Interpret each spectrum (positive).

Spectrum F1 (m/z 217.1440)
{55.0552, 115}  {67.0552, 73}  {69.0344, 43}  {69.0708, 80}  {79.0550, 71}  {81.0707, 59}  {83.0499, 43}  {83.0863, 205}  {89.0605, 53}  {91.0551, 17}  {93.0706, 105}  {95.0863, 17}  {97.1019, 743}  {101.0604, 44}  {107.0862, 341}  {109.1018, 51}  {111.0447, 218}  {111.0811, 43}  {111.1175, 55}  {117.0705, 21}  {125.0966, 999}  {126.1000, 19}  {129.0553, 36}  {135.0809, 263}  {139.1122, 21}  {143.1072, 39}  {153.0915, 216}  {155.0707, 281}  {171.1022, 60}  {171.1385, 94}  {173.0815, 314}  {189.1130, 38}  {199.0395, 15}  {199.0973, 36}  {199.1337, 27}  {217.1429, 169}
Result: [M+H]+ of C11H20O4; a weak lead is 10-Methoxy-10-oxodecanoic acid, COC(=O)CCCCCCCCC(=O)O or something close to it. RT 908 s.
Peaks:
- 55.0552 = C4H7+
- 67.0552 = C5H7+
- 69.0344 = C4H5O+
- 69.0708 = C5H9+
- 79.0550 = C6H7+
- 81.0707 = C6H9+
- 83.0499 = C5H7O+
- 83.0863 = C6H11+
- 89.0605 = C4H9O2+
- 93.0706 = C7H9+
- 97.1019 = C7H13+
- 101.0604 = C5H9O2+
- 107.0862 = C8H11+
- 109.1018 = C8H13+
- 111.0447 = C6H7O2+
- 111.0811 = C7H11O+
- 111.1175 = C8H15+
- 125.0966 = C8H13O+
- 135.0809 = C9H11O+
- 153.0915 = C9H13O2+
- 155.0707 = C8H11O3+
- 171.1022 = C9H15O3+
- 171.1385 = C10H19O2+
- 173.0815 = C8H13O4+
- 217.1429 = C11H21O4+ (precursor)

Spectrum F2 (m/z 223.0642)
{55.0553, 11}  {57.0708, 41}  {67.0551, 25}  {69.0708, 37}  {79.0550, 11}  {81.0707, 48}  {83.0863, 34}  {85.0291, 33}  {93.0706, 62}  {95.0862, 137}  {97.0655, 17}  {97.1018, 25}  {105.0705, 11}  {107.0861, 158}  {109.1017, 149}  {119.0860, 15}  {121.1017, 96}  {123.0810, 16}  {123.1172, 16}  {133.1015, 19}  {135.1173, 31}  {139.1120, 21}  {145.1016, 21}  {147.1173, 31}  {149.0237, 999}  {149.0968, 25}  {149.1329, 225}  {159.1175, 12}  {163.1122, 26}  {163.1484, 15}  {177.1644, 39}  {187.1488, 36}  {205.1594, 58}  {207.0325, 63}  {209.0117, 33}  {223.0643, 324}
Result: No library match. No formula scored well. Low-mass fragments fit 107.0861 C8H11+, 95.0862 C7H11+, 93.0706 C7H9+. RT 912 s.

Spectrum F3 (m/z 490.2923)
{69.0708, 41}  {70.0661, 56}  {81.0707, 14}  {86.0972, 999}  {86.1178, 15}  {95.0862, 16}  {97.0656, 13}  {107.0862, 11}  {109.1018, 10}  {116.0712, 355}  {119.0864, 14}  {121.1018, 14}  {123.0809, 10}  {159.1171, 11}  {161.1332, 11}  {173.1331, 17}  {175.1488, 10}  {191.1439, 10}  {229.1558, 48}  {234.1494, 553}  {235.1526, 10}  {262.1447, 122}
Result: Tentative composition C26H40N3O6+. RT 898 s.
Peaks:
- 69.0708 = C5H9+
- 70.0661 = C4H8N+
- 86.0972 = C5H12N+
- 116.0712 = C5H10NO2+
- 229.1558 = C11H21N2O3+
- 234.1494 = C14H20NO2+
- 262.1447 = C15H20NO3+

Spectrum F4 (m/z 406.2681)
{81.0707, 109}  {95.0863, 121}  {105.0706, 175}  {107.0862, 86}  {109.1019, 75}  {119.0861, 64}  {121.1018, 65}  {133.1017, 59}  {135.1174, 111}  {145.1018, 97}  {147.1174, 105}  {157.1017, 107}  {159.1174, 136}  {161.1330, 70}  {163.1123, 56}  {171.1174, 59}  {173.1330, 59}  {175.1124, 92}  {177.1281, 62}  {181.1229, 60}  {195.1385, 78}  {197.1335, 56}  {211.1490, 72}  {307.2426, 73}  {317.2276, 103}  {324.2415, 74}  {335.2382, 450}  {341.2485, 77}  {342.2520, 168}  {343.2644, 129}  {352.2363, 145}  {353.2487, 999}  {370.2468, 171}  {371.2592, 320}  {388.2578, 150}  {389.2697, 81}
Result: Tentative composition C24H37O5+. The selected precursor is its M+1 isotope peak. RT 907 s.

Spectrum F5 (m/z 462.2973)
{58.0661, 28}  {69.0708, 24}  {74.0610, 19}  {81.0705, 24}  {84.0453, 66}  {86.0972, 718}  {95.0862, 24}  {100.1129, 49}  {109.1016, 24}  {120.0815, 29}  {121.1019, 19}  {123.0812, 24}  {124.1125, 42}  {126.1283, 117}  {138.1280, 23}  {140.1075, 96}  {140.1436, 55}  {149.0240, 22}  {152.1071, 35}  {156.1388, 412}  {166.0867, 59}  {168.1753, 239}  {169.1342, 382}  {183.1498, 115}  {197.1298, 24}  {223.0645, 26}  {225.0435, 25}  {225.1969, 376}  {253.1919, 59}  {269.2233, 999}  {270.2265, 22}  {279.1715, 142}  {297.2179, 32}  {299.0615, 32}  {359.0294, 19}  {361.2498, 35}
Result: C25H40N3O5+; most likely C25H39N3O5 as [M+H]+. No structure assigned. RT 913 s.
Peaks:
- 84.0453 = C4H6NO+
- 86.0972 = C5H12N+
- 100.1129 = C6H14N+
- 124.1125 = C8H14N+
- 126.1283 = C8H16N+
- 140.1075 = C8H14NO+
- 140.1436 = C9H18N+
- 156.1388 = C9H18NO+
- 166.0867 = C9H12NO2+
- 168.1753 = C11H22N+
- 169.1342 = C9H17N2O+
- 183.1498 = C10H19N2O+
- 225.1969 = C13H25N2O+
- 253.1919 = C14H25N2O2+
- 269.2233 = C15H29N2O2+
- 279.1715 = C15H23N2O3+

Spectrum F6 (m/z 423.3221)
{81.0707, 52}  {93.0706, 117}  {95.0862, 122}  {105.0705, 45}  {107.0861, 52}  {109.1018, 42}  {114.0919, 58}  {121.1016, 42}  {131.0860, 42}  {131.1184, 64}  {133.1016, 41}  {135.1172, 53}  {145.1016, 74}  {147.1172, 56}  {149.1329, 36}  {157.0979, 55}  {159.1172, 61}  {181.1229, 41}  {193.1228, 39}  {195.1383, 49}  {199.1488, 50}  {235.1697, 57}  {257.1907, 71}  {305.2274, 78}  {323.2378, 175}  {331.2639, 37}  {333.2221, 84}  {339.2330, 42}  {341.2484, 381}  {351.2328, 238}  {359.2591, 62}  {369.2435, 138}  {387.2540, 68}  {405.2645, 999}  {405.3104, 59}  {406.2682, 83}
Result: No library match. No formula scored well. Low-mass fragments fit 159.1172 C12H15+, 157.0979 C7H13N2O2+, 147.1172 C11H15+, 145.1016 C11H13+, 135.1172 C10H15+, 131.1184 C6H15N2O+, 114.0919 C6H12NO+, 107.0861 C8H11+, 95.0862 C7H11+, 93.0706 C7H9+, 81.0707 C6H9+. RT 918 s.

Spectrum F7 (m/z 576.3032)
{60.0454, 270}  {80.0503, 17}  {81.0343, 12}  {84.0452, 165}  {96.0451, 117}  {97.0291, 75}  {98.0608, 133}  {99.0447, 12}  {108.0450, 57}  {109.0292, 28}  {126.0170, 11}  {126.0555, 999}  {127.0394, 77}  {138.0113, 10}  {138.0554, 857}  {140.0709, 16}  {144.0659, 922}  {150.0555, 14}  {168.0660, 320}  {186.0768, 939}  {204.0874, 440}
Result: Tentative composition C27H46NO12+. RT 909 s.
Peaks:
- 60.0454 = C2H6NO+
- 84.0452 = C4H6NO+
- 96.0451 = C5H6NO+
- 97.0291 = C5H5O2+
- 98.0608 = C5H8NO+
- 108.0450 = C6H6NO+
- 126.0555 = C6H8NO2+
- 127.0394 = C6H7O3+
- 138.0554 = C7H8NO2+
- 144.0659 = C6H10NO3+
- 168.0660 = C8H10NO3+
- 186.0768 = C8H12NO4+
- 204.0874 = C8H14NO5+

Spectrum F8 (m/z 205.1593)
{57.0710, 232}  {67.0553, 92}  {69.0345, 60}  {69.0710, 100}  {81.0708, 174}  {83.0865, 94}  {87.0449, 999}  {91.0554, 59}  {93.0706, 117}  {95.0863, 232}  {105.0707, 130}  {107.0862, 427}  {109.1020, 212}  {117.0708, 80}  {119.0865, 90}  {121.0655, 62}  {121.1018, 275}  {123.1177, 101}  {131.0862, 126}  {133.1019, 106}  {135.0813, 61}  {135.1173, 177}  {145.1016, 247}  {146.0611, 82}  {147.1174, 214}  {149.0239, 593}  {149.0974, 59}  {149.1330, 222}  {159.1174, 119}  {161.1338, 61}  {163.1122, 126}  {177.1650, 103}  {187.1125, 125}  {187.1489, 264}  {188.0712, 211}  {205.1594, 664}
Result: Ion formula C14H21O+; adduct and structure open. RT 908 s.
Peaks:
- 57.0710 = C4H9+
- 67.0553 = C5H7+
- 69.0345 = C4H5O+
- 69.0710 = C5H9+
- 81.0708 = C6H9+
- 83.0865 = C6H11+
- 91.0554 = C7H7+
- 93.0706 = C7H9+
- 95.0863 = C7H11+
- 105.0707 = C8H9+
- 107.0862 = C8H11+
- 109.1020 = C8H13+
- 117.0708 = C9H9+
- 119.0865 = C9H11+
- 121.0655 = C8H9O+
- 121.1018 = C9H13+
- 123.1177 = C9H15+
- 131.0862 = C10H11+
- 133.1019 = C10H13+
- 135.0813 = C9H11O+
- 135.1173 = C10H15+
- 145.1016 = C11H13+
- 147.1174 = C11H15+
- 149.0974 = C10H13O+
- 149.1330 = C11H17+
- 159.1174 = C12H15+
- 161.1338 = C12H17+
- 163.1122 = C11H15O+
- 177.1650 = C13H21+
- 187.1489 = C14H19+
- 205.1594 = C14H21O+ (precursor)

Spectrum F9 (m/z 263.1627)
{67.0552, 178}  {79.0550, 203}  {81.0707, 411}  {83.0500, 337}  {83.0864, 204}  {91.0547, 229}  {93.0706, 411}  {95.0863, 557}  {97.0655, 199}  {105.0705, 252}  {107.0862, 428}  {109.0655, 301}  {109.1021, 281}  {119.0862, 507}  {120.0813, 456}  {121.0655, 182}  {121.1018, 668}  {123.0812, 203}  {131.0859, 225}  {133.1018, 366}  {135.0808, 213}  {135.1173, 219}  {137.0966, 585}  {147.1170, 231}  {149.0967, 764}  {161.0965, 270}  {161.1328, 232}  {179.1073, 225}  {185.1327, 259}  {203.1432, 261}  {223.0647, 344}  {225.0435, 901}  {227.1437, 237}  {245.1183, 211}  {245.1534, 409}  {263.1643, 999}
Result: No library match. No formula scored well. Neutral losses: H2O to 245.1534, C2H4O2 to 203.1432. Low-mass fragments fit 161.1328 C12H17+, 147.1170 C11H15+, 137.0966 C9H13O+, 135.1173 C10H15+, 131.0859 C10H11+, 123.0812 C8H11O+, 121.1018 C9H13+, 109.1021 C8H13+, 109.0655 C7H9O+, 107.0862 C8H11+, 97.0655 C6H9O+, 95.0863 C7H11+, 93.0706 C7H9+, 91.0547 C7H7+, 83.0864 C6H11+, 83.0500 C5H7O+, 81.0707 C6H9+, 79.0550 C6H7+, 67.0552 C5H7+. Commonly read as 91.0547 (benzyl or tropylium), though other structures fit. RT 911 s.

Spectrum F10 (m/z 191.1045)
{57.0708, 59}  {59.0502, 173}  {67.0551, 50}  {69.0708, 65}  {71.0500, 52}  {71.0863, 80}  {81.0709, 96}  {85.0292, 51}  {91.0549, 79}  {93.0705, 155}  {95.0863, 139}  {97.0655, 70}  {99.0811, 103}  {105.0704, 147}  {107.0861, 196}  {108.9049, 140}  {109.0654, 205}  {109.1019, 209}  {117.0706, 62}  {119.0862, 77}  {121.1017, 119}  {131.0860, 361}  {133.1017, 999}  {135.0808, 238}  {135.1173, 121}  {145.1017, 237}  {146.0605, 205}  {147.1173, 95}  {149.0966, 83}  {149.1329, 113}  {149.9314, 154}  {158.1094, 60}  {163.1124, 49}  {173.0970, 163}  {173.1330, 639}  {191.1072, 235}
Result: C10H16NaO2+; most likely C10H16O2 as [M+Na]+. No structure assigned. This ion alone may not settle the call. RT 918 s.
Peaks:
- 57.0708 = C4H9+
- 59.0502 = C3H7O+
- 67.0551 = C5H7+
- 69.0708 = C5H9+
- 71.0500 = C4H7O+
- 71.0863 = C5H11+
- 81.0709 = C6H9+
- 85.0292 = C4H5O2+
- 91.0549 = C7H7+
- 93.0705 = C7H9+
- 95.0863 = C7H11+
- 97.0655 = C6H9O+
- 99.0811 = C6H11O+
- 105.0704 = C8H9+
- 107.0861 = C8H11+
- 109.0654 = C7H9O+
- 109.1019 = C8H13+
- 117.0706 = C9H9+
- 119.0862 = C9H11+
- 121.1017 = C9H13+
- 131.0860 = C10H11+
- 133.1017 = C10H13+
- 135.0808 = C9H11O+
- 149.0966 = C10H13O+
- 191.1072 = C10H16NaO2+ (precursor)

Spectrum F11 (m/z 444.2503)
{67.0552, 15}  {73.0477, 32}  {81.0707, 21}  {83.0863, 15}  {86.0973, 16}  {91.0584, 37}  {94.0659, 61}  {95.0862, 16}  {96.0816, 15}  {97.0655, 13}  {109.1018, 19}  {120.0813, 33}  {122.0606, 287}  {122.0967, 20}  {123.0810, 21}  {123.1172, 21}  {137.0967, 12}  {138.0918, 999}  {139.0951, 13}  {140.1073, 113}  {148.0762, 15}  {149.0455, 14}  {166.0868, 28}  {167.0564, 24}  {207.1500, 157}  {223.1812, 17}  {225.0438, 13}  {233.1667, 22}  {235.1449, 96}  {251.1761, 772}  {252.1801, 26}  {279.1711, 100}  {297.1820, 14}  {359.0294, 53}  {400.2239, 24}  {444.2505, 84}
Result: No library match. Ranked ion formulas (unconfirmed): C24H34N3O5+, score 0.47. Low-mass fragments fit 122.0606 C7H8NO+, 94.0659 C6H8N+. RT 920 s.

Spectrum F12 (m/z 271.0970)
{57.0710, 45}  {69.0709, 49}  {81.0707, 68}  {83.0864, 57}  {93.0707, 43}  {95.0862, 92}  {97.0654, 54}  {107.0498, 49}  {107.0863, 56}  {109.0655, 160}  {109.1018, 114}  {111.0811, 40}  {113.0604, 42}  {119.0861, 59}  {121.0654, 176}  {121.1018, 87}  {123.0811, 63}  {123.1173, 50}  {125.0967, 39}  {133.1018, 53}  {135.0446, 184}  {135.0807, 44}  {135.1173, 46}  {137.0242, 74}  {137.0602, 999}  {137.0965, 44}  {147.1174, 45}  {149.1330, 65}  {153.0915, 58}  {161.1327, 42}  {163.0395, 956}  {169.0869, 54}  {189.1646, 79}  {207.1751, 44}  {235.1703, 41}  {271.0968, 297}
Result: [M+H]+ of C16H14O4; a weak lead is sativanone, COc1ccc(C2COc3cc(O)ccc3C2=O)cc1 or something close to it. RT 909 s.
Ranked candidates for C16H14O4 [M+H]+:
- 22% sativanone, COc1ccc(C2COc3cc(O)ccc3C2=O)cc1
- 78% other
Peaks:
- 57.0710 = C4H9+
- 69.0709 = C5H9+
- 81.0707 = C6H9+
- 93.0707 = C7H9+
- 97.0654 = C6H9O+
- 107.0498 = C7H7O+
- 107.0863 = C8H11+
- 109.0655 = C7H9O+
- 113.0604 = C6H9O2+
- 119.0861 = C9H11+
- 121.0654 = C8H9O+
- 123.0811 = C8H11O+
- 135.0446 = C8H7O2+
- 135.0807 = C9H11O+
- 137.0242 = C7H5O3+
- 137.0602 = C8H9O2+
- 163.0395 = C9H7O3+
- 271.0968 = C16H15O4+ (precursor)

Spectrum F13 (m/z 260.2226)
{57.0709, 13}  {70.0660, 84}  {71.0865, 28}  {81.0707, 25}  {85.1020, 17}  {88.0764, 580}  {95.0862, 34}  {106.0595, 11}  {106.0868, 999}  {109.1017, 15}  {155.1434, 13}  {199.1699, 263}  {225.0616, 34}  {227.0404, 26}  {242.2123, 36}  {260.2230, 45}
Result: Likely N,N-bis(2-hydroxyethyl)decanamide, CCCCCCCCCC(=O)N(CCO)CCO (C14H29NO3, [M+H]+). Class: Fatty Acyls. RT 917 s.
Ranked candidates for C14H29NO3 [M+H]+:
- 77% N,N-bis(2-hydroxyethyl)decanamide, CCCCCCCCCC(=O)N(CCO)CCO
- 23% other
Peaks:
- 70.0660 = C4H8N+
- 88.0764 = C4H10NO+
- 106.0868 = C4H12NO2+
- 199.1699 = C12H23O2+
- 260.2230 = C14H30NO3+ (precursor)

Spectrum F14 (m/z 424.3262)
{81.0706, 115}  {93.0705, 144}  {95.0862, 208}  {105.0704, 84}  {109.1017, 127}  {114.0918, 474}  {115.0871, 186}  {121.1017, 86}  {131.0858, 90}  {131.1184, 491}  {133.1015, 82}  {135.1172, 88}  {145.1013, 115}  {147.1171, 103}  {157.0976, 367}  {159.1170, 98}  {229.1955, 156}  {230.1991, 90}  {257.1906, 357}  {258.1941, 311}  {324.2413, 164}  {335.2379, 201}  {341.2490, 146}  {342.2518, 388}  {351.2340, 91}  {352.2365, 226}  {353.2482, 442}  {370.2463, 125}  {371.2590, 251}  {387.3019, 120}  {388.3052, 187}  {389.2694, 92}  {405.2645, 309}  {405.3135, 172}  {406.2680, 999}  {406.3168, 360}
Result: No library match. No formula scored well. Neutral losses: H2O to 406.3168, 2 H2O to 388.3052. Low-mass fragments fit 159.1170 C12H15+, 147.1171 C11H15+, 145.1013 C11H13+, 135.1172 C10H15+, 133.1015 C10H13+, 131.1184 C6H15N2O+, 131.0858 C10H11+, 121.1017 C9H13+, 115.0871 C5H11N2O+, 114.0918 C6H12NO+, 109.1017 C8H13+, 105.0704 C8H9+, 95.0862 C7H11+, 93.0705 C7H9+, 81.0706 C6H9+. RT 921 s.

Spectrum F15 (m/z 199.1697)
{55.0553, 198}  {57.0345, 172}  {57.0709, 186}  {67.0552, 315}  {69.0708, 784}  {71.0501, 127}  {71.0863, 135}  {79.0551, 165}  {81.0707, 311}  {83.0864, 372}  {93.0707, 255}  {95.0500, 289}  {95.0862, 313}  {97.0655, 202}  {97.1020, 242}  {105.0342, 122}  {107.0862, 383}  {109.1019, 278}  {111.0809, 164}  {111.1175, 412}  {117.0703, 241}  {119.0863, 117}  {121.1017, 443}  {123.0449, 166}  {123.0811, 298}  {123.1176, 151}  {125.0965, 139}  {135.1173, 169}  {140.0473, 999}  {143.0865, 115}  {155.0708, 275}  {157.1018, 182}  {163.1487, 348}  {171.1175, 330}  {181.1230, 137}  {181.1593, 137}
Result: Ion formula C12H23O2+; adduct and structure open. RT 916 s.
Peaks:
- 55.0553 = C4H7+
- 57.0345 = C3H5O+
- 57.0709 = C4H9+
- 67.0552 = C5H7+
- 69.0708 = C5H9+
- 71.0501 = C4H7O+
- 71.0863 = C5H11+
- 79.0551 = C6H7+
- 81.0707 = C6H9+
- 83.0864 = C6H11+
- 93.0707 = C7H9+
- 95.0500 = C6H7O+
- 95.0862 = C7H11+
- 97.0655 = C6H9O+
- 97.1020 = C7H13+
- 107.0862 = C8H11+
- 109.1019 = C8H13+
- 111.0809 = C7H11O+
- 111.1175 = C8H15+
- 119.0863 = C9H11+
- 121.1017 = C9H13+
- 123.1176 = C9H15+
- 125.0965 = C8H13O+
- 135.1173 = C10H15+
- 163.1487 = C12H19+
- 181.1593 = C12H21O+

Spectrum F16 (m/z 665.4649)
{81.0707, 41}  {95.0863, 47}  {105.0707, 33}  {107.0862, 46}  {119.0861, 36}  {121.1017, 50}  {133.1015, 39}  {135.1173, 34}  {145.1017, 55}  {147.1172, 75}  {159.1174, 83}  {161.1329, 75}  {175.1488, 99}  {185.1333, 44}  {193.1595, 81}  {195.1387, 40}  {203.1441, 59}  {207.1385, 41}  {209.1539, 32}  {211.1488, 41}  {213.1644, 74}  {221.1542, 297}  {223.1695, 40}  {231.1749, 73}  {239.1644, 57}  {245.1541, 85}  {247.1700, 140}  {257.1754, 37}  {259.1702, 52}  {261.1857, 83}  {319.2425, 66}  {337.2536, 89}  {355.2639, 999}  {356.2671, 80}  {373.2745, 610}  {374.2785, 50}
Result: Tentative composition C38H65O9+. RT 922 s.
Peaks:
- 81.0707 = C6H9+
- 95.0863 = C7H11+
- 107.0862 = C8H11+
- 121.1017 = C9H13+
- 145.1017 = C11H13+
- 147.1172 = C11H15+
- 159.1174 = C12H15+
- 161.1329 = C12H17+
- 175.1488 = C13H19+
- 185.1333 = C14H17+
- 193.1595 = C13H21O+
- 203.1441 = C14H19O+
- 207.1385 = C13H19O2+
- 211.1488 = C16H19+
- 213.1644 = C16H21+
- 221.1542 = C14H21O2+
- 231.1749 = C16H23O+
- 239.1644 = C14H23O3+
- 245.1541 = C16H21O2+
- 247.1700 = C16H23O2+
- 259.1702 = C17H23O2+
- 261.1857 = C17H25O2+
- 319.2425 = C24H31+
- 337.2536 = C24H33O+
- 355.2639 = C24H35O2+
- 373.2745 = C24H37O3+

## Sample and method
Source given for the study: C57BL/6
MS platform: Q-Exactive
Study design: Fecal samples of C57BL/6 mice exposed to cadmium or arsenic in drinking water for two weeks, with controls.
Run details: method: nanoLC Q-Exactive positive DDA
Dataset: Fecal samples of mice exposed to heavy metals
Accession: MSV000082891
